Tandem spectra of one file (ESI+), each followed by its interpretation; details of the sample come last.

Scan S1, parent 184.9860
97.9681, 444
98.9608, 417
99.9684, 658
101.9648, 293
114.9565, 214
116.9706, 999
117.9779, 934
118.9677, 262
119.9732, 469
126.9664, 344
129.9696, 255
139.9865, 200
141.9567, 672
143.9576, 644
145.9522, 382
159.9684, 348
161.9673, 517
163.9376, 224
Likely inorganic or metal-containing ion. This scan alone may not settle the call. Estimated probability 0.77. Retention time: 9.9 min.

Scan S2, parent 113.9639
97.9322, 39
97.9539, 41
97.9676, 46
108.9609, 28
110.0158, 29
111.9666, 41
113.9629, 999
Likely inorganic or metal-containing ion. Estimated probability 0.80. Retention time: 9.9 min.

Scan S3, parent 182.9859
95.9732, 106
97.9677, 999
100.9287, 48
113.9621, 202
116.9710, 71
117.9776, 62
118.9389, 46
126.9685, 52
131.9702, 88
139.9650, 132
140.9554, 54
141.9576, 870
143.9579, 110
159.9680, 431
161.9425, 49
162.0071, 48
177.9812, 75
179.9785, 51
Likely inorganic or metal-containing ion. Estimated probability 0.80. Retention time: 10.0 min.

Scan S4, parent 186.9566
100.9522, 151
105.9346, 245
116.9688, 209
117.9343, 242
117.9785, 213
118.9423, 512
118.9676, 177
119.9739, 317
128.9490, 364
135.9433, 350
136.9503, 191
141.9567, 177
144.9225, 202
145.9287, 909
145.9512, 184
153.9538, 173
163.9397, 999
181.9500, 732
Likely inorganic or metal-containing ion. This scan alone may not settle the call. Estimated probability 0.71. Retention time: 10.0 min.

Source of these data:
Source: Homo sapiens
Mass spectrometer: maXis
Material: skin swab
Study: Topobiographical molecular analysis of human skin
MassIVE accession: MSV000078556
